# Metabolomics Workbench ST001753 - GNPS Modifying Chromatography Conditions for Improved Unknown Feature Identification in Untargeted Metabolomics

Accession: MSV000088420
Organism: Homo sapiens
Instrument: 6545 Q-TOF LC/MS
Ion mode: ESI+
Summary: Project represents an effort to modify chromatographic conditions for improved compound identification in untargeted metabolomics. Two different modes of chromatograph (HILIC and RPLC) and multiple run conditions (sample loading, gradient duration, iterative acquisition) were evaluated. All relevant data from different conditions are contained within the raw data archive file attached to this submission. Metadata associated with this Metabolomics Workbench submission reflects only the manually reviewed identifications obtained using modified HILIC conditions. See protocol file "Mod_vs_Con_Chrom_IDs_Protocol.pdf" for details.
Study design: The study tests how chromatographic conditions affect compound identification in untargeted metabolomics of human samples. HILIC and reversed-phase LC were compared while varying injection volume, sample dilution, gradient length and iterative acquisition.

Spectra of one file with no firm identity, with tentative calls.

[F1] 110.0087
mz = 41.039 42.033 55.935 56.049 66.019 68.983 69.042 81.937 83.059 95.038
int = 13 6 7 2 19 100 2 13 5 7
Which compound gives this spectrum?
Likely inorganic or metal-containing ion. Confidence 0.80.

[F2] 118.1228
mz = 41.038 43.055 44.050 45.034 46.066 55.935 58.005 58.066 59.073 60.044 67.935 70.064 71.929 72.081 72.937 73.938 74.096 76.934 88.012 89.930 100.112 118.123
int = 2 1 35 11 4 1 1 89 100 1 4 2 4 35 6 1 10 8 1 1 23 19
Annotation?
[M+H]+ of C6H15NO, probably N,N-Diethylethanolamine, CCN(CC)CCO. Likely class: Organonitrogen compounds. Confidence 0.80.
Possible structures for C6H15NO [M+H]+ (probability): N,N-Diethylethanolamine, CCN(CC)CCO (80%); none of these (20%)
Peaks: m/z 118.123 precursor; m/z 100.112 C6H14N+ loss of H2O; m/z 74.096 C4H12N+ loss of C2H4O; m/z 72.081 C4H10N+ loss of C2H6O; m/z 58.066 C3H8N+ loss of C3H8O; m/z 46.066 C2H8N+ loss of C4H8O; m/z 45.034 C2H5O+ loss of C4H11N; m/z 44.050 C2H6N+ loss of C4H10O

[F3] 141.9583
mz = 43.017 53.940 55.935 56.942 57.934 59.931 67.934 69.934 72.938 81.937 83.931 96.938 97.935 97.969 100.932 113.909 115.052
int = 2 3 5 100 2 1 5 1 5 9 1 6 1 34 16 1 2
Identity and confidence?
Likely inorganic or metal-containing ion. Confidence 0.80.

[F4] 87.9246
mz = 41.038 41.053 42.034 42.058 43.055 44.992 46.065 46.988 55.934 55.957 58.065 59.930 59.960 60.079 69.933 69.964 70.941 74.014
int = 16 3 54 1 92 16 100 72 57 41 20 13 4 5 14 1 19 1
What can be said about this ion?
Mass differences fit CO to 59.930.

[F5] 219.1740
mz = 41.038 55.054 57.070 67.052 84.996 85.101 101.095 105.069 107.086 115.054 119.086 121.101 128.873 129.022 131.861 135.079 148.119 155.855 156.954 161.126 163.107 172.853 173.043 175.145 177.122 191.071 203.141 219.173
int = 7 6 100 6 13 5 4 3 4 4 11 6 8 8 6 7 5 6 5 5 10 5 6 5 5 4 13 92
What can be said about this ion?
Tentative composition C15H23O+. The call may need more than this one scan. Confidence 0.83.
Possible structures for C15H22O [M+H]+ (probability): C=C1C=C(C(C)(C)C)C(=O)C(C(C)(C)C)=C1 (13%); 3,5-Di-tert-butylbenzaldehyde, CC(C)(C)c1cc(C=O)cc(C(C)(C)C)c1 (4%); none of these (83%)
Peaks: m/z 219.173 precursor; m/z 203.141 C14H19O+ loss of CH4; m/z 121.101 C9H13+ loss of C6H10O; m/z 119.086 C9H11+ loss of C6H12O; m/z 107.086 C8H11+ loss of C7H12O; m/z 85.101 C6H13+ loss of C9H10O; m/z 57.070 C4H9+ loss of C11H14O; m/z 55.054 C4H7+ loss of C11H16O; m/z 41.038 C3H5+ loss of C12H18O

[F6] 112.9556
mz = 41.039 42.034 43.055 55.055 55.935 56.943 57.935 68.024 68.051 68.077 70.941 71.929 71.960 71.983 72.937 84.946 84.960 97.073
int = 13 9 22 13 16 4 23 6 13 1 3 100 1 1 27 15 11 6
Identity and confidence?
Likely inorganic or metal-containing ion. Confidence 0.80.

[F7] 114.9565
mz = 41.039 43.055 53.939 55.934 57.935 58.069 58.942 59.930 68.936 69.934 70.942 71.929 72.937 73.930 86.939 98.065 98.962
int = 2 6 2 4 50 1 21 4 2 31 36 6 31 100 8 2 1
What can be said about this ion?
Likely inorganic or metal-containing ion. Confidence 0.80.

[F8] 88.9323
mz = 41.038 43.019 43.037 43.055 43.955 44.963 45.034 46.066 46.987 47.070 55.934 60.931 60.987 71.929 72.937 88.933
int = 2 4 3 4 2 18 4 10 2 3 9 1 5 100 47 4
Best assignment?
Likely inorganic or metal-containing ion. Confidence 0.80.

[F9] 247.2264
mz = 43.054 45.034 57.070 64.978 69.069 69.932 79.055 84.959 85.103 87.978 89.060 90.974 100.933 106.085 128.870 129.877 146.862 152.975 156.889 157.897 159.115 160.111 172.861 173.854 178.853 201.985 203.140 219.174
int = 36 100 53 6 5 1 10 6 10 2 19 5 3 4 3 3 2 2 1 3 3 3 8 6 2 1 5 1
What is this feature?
Likely 2-(2-decoxyethoxy)ethanol, CCCCCCCCCCOCCOCCO or a close isomer (C14H30O3, [M+H]+). Likely class: Organooxygen compounds. Confidence 0.71.
Possible structures for C14H30O3 [M+H]+ (probability): 2-(2-decoxyethoxy)ethanol, CCCCCCCCCCOCCOCCO (71%); none of these (29%)
Peaks: m/z 79.055 C6H7+ loss of C8H24O3; m/z 69.069 C5H9+ loss of C9H22O3; m/z 57.070 C4H9+ loss of C10H22O3; m/z 45.034 C2H5O+; m/z 43.054 C3H7+

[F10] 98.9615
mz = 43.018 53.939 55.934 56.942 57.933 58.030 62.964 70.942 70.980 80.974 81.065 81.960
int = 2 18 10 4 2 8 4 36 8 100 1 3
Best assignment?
Likely inorganic or metal-containing ion. Confidence 0.80.

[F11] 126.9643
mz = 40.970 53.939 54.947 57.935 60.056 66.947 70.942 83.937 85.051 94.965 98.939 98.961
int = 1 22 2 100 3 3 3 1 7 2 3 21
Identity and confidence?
Likely inorganic or metal-containing ion. Confidence 0.80.

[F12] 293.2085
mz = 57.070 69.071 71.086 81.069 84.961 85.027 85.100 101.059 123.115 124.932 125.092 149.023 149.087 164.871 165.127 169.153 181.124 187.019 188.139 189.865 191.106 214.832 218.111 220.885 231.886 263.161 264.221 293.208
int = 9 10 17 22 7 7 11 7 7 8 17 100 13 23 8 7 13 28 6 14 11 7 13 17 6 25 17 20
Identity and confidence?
By mass alone: 85.100 C6H13+, 71.086 C5H11+, 57.070 C4H9+.

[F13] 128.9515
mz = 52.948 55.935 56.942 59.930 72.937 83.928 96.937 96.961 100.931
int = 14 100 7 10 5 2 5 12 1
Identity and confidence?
Likely inorganic or metal-containing ion. Confidence 0.80.

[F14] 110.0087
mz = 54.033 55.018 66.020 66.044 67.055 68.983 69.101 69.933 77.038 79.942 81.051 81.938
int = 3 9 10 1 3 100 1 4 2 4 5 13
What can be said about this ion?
Likely inorganic or metal-containing ion. Confidence 0.80.

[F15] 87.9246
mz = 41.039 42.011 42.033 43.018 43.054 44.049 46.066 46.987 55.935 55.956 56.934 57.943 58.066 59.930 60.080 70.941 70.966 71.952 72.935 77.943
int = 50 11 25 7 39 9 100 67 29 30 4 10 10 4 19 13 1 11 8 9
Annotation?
No confident match or formula.

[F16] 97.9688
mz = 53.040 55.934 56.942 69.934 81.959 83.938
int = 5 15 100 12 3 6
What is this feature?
Likely inorganic or metal-containing ion. Confidence 0.80.

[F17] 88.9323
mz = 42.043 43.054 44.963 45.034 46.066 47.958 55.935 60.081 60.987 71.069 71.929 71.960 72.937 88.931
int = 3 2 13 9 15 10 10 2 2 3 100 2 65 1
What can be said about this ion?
Likely inorganic or metal-containing ion. Confidence 0.80.

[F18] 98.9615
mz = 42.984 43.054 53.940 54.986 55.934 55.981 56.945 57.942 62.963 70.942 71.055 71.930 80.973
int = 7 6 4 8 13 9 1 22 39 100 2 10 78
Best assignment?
Likely inorganic or metal-containing ion. Confidence 0.80.

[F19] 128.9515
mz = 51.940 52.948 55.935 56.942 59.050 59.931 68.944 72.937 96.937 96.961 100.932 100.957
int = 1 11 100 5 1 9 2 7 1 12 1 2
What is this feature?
Likely inorganic or metal-containing ion. Confidence 0.80.
